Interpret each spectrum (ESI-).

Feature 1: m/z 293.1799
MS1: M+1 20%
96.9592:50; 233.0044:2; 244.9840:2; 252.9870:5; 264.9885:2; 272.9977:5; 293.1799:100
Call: C14H29O4S-; most likely C14H30O4S as [M-H]-. No structure assigned. tR 7.5 min.

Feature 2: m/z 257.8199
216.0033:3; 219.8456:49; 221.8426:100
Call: Likely inorganic or metal-containing ion. tR 7.7 min.

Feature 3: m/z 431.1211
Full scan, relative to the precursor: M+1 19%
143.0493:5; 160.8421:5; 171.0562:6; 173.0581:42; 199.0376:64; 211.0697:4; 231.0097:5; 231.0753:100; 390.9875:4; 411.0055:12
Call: Candidate ion formulas, none certain: C19H19N4O8- 0.57. Top candidate: [M-H]- of C19H20N4O8. If C19H19N4O8-: main product ions: 231.0753 C7H11N4O5-, 211.0697 C4H11N4O6-, 199.0376 C7H7N2O5-, 173.0581 C6H9N2O4-, 171.0562 C10H7N2O-. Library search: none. tR 7.7 min.

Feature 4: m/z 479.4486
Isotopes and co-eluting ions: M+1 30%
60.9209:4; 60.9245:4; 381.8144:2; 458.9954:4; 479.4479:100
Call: Tentative composition C31H59O3-. This scan alone may not settle the call. tR 7.7 min.

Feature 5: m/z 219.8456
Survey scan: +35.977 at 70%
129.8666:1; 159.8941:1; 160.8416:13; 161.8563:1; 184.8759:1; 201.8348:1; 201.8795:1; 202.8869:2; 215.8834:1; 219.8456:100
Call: Likely inorganic or metal-containing ion. tR 7.7 min.

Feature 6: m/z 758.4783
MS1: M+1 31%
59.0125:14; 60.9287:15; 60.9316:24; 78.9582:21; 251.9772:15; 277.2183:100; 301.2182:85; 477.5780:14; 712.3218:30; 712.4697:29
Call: Tentatively the lipid PE 38:8 (C43H70NO8P, [M-H]-). tR 8.0 min.
Peak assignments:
- 277.2183: C18H29O2-
- 301.2182: C20H29O2-

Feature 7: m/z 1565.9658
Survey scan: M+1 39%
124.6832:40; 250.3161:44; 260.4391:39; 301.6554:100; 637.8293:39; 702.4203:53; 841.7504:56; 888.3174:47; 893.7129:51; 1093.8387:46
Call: Tentative composition C90H139N2O16P2-. Another ion of the same compound would help confirm this. Some main peaks are unassigned, so the spectrum may be mixed. tR 8.0 min.

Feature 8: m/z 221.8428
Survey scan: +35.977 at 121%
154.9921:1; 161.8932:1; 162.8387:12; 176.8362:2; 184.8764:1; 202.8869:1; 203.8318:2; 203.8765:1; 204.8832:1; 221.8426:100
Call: Likely inorganic or metal-containing ion. tR 8.1 min.

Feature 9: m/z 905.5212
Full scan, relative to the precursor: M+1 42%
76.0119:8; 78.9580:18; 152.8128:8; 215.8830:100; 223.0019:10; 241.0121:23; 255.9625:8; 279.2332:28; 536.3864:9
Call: Tentative composition C49H78O13P-. Some main peaks are unassigned, so the spectrum may be mixed. tR 8.2 min.

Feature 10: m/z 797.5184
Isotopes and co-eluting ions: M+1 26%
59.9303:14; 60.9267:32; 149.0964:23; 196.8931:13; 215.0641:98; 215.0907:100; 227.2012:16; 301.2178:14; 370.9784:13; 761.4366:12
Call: Tentative composition C43H75NO10P-. What was isolated is the M+1 isotope of that ion. tR 8.2 min.

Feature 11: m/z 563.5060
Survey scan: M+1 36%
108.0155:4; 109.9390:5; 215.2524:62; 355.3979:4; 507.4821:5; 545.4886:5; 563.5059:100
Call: Tentative composition C36H67O4-. tR 8.4 min.

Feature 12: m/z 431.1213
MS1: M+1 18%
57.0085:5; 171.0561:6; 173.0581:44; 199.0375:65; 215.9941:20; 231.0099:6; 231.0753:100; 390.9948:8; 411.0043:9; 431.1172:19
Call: Candidate ion formulas, none certain: C19H19N4O8- 0.44. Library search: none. tR 8.4 min.

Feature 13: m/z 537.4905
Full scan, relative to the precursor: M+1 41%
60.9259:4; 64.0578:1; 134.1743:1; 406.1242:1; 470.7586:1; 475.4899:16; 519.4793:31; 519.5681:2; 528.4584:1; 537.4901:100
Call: Tentative composition C34H65O4-. Class: Fatty Acyls. tR 8.6 min.
Candidates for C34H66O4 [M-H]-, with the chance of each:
- 2-ethyl-2,3-dioctylhexadecanedioic acid, CCCCCCCCC(CCCCCCCCCCCCC(=O)O)C(CC)(CCCCCCCC)C(=O)O: 0.13
- 4-ethyl-2,2-dioctylhexadecanedioic acid, CCCCCCCCC(CCCCCCCC)(CC(CC)CCCCCCCCCCCC(=O)O)C(=O)O: 0.05
- something else: 0.82
Peak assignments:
- 475.4899: C33H63O- (loss of CH2O3)
- 519.4793: C34H63O3- (loss of H2O)
- 537.4901: C34H65O4- precursor

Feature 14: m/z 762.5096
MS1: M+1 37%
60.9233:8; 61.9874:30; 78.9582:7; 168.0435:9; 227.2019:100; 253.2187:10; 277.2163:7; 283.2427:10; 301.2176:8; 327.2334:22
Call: Tentative composition C43H73NO8P-. The call may need more than this one scan. tR 8.6 min.
Peak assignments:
- 168.0435: C4H11NO4P-
- 227.2019: C14H27O2-
- 253.2187: C16H29O2-
- 301.2176: C20H29O2-

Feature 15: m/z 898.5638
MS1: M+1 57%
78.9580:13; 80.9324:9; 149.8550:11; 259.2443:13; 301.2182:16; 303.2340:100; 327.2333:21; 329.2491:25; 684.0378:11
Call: Probably PC 42:10, C50H80NO8P, as [M+HCOO]-. tR 8.7 min.
Peak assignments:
- 259.2443: C19H31-
- 301.2182: C20H29O2-
- 303.2340: C20H31O2-
- 329.2491: C22H33O2-

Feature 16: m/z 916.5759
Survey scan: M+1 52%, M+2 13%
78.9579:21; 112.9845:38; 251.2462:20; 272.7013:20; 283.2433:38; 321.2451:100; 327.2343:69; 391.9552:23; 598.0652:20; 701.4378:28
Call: Tentative composition C51H83NO11P-. Another ion of the same compound would help confirm this. tR 8.7 min.

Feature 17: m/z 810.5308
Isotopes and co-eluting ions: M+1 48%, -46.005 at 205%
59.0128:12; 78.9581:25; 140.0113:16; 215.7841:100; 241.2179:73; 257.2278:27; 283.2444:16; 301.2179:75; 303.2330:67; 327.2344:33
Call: Tentative composition C44H77NO10P-. Another ion of the same compound would help confirm this. tR 8.8 min.
Peak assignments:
- 140.0113: C6H4O4-•
- 241.2179: C15H29O2-
- 257.2278: C19H29-
- 283.2444: C21H31-
- 301.2179: C20H29O2-
- 303.2330: C20H31O2-
- 327.2344: C22H31O2-

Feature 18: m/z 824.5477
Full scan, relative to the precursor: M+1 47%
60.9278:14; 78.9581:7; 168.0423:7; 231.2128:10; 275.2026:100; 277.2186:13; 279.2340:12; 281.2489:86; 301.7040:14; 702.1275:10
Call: C45H79NO10P-; most likely C44H78NO8P as [M+HCOO]-. No structure assigned. tR 8.9 min.
Peak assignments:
- 231.2128: C17H27-
- 275.2026: C18H27O2-
- 277.2186: C18H29O2-
- 279.2340: C18H31O2-
- 281.2489: C18H33O2-

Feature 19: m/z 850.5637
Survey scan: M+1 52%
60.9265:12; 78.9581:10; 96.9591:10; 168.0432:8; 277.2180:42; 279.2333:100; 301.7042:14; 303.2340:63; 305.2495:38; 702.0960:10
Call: C47H81NO10P-; most likely C46H80NO8P as [M+HCOO]-. No structure assigned. Class: Glycerophospholipids. tR 8.9 min.
Peak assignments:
- 168.0432: C4H11NO4P-
- 277.2180: C18H29O2-
- 279.2333: C18H31O2-
- 303.2340: C20H31O2-
- 305.2495: C20H33O2-

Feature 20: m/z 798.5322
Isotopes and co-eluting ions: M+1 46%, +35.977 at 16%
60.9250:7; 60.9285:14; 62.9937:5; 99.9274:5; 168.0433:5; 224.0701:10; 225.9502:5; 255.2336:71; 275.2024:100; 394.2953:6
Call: Tentative composition C43H77NO10P-. tR 8.9 min.
Peak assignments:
- 168.0433: C4H11NO4P-
- 224.0701: C7H15NO5P-
- 255.2336: C16H31O2-
- 275.2024: C18H27O2-

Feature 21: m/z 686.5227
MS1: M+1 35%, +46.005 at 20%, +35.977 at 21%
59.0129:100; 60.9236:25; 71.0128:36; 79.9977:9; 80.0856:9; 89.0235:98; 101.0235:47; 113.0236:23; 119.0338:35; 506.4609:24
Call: Mass differences fit C6H12O6 to 506.4609. No formula scored well. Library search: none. tR 8.9 min.

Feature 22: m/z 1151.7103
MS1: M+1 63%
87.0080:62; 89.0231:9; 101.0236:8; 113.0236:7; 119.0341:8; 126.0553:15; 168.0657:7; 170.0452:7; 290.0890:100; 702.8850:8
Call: C57H103N2O21-; most likely C57H104N2O21 as [M-H]-. No structure assigned. Class: Sphingolipids. This scan alone may not settle the call. tR 9.0 min.
Candidates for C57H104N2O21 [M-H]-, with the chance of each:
- GM3 d18:1/16:0, CCCCCCCCCCCCCC=CC(O)C(COC1OC(CO)C(OC2OC(CO)C(O)C(OC3(C(=O)O)CC(O)C(NC(C)=O)C(C(O)C(O)CO)O3)C2O)C(O)C1O)NC(=O)CCCCCCCCCCCCCCC: 0.27
- GM3 d20:1/14:0, CCCCCCCCCCCCCCCC=CC(O)C(COC1OC(CO)C(OC2OC(CO)C(O)C(OC3(C(=O)O)CC(O)C(NC(C)=O)C(C(O)C(O)CO)O3)C2O)C(O)C1O)NC(=O)CCCCCCCCCCCCC: 0.09
- GM3 d18:0/16:1, CCCCCCCCCC=CCCCCC(=O)NC(COC1OC(CO)C(OC2OC(CO)C(O)C(OC3(C(=O)O)CC(O)C(NC(C)=O)C(C(O)C(O)CO)O3)C2O)C(O)C1O)C(O)CCCCCCCCCCCCCCC: 0.06
- GM3 d20:0/14:1, CCCCC=CCCCCCCCC(=O)NC(COC1OC(CO)C(OC2OC(CO)C(O)C(OC3(C(=O)O)CC(O)C(NC(C)=O)C(C(O)C(O)CO)O3)C2O)C(O)C1O)C(O)CCCCCCCCCCCCCCCCC: 0.05
- something else: 0.53
Peak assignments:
- 290.0890: C11H16NO8-

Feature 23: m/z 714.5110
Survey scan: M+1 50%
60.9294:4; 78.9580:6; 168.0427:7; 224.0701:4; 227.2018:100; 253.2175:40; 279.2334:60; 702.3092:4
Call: C39H73NO8P-; most likely C39H74NO8P as [M-H]-. No structure assigned. Class: Glycerophospholipids. tR 9.1 min.
Candidates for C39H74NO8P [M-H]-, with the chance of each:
- CCCCCC=CCC=CCCCCCCCC(=O)OC(COC(=O)CCCCCCCCCCCCC)COP(=O)(O)OCCN(C)C: 0.26
- CCCCCC=CCC=CCCCCCCCC(=O)OCC(COP(=O)(O)OCCN(C)C)OC(=O)CCCCCCCCCCCCC: 0.22
- something else: 0.52
Peak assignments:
- 224.0701: C7H15NO5P-
- 227.2018: C14H27O2-
- 253.2175: C16H29O2-
- 279.2334: C18H31O2-

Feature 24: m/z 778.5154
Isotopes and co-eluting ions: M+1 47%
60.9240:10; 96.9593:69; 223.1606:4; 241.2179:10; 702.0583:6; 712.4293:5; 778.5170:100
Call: Tentative composition C40H76NO11S-. tR 9.1 min.

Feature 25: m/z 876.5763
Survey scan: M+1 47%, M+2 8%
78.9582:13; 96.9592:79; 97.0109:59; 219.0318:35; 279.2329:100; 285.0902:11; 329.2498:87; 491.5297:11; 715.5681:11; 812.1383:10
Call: Tentatively the lipid PC 40:7 (C48H82NO8P, [M+HCOO]-). This scan alone may not settle the call. tR 9.2 min.
Peak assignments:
- 219.0318: C11H7O5-
- 279.2329: C18H31O2-
- 285.0902: C13H18O5P-
- 329.2498: C22H33O2-

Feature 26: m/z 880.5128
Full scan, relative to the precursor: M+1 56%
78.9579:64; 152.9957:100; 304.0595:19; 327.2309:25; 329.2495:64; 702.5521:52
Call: Tentative composition C50H75NO10P-. Class: Glycerophospholipids. tR 9.3 min.
Peak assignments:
- 152.9957: C3H6O5P-
- 304.0595: C11H15NO7P-
- 327.2309: C15H36O5P-
- 329.2495: C22H33O2-
- 702.5521: C46H72NO4-

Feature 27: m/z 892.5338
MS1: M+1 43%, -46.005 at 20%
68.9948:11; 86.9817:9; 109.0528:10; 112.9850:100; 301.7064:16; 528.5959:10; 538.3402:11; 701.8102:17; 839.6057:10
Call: The ion is C46H80NNaO12P-. Another ion of the same compound would help confirm this. tR 9.3 min.

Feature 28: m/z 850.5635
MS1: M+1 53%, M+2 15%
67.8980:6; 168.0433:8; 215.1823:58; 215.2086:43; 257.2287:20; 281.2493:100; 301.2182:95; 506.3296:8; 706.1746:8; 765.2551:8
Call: C47H81NO10P-; most likely C46H80NO8P as [M+HCOO]-. No structure assigned. Class: Glycerophospholipids. tR 9.3 min.
Peak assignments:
- 168.0433: C4H11NO4P-
- 215.1823: C16H23-
- 257.2287: C19H29-
- 281.2493: C18H33O2-
- 301.2182: C20H29O2-
- 506.3296: C25H49NO7P-

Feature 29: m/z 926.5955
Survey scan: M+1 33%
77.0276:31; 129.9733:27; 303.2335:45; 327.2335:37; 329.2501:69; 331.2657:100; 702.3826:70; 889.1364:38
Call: C53H85NO10P-; most likely C51H82NO8P as [M+CH3COO]-. No structure assigned. This scan alone may not settle the call. tR 9.3 min.
Peak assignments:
- 77.0276: C5H3N-•
- 303.2335: C20H31O2-
- 329.2501: C22H33O2-
- 331.2657: C22H35O2-
- 702.3826: C38H57NO9P-

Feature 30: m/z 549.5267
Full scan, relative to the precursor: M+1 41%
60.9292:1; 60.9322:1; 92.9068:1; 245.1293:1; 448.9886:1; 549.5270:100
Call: Likely inorganic or metal-containing ion. tR 9.5 min.

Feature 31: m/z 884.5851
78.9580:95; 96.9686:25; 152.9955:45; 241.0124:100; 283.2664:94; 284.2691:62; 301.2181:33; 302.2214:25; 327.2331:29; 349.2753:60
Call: Tentative composition C51H83NO9P-. Another ion of the same compound would help confirm this. The spectrum may be mixed. tR 9.5 min.
Peak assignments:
- 241.0124: C6H10O8P-
- 283.2664: C18H35O2-
- 301.2181: C20H29O2-
- 349.2753: C22H37O3-

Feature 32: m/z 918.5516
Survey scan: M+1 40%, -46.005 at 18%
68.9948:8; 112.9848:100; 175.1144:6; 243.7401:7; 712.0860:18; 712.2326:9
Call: The ion is C48H82NNaO12P-. Another ion of the same compound would help confirm this. tR 9.6 min.

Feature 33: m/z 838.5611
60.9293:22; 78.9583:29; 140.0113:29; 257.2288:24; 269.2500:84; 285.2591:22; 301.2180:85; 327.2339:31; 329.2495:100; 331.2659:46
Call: The ion is C46H81NO10P-. Class: Glycerophospholipids. This scan alone may not settle the call. The spectrum may be mixed. tR 9.6 min.
Peak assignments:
- 140.0113: C6H4O4-•
- 257.2288: C19H29-
- 269.2500: C17H33O2-
- 285.2591: C21H33-
- 301.2180: C20H29O2-
- 327.2339: C22H31O2-
- 329.2495: C22H33O2-
- 331.2659: C22H35O2-

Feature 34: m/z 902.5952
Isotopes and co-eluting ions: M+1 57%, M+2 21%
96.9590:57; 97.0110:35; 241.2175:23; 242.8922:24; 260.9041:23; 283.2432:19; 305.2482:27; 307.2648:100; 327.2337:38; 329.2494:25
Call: C51H85NO10P-; most likely C50H84NO8P as [M+HCOO]-. No structure assigned. tR 9.7 min.

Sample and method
Sample origin: Danio rerio
Acquired on: Thermo Q Exactive HF-X Orbitrap
Material: muscle
Method: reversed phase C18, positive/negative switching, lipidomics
Genotype: tango2 mutant
Time: 4 weeks
Run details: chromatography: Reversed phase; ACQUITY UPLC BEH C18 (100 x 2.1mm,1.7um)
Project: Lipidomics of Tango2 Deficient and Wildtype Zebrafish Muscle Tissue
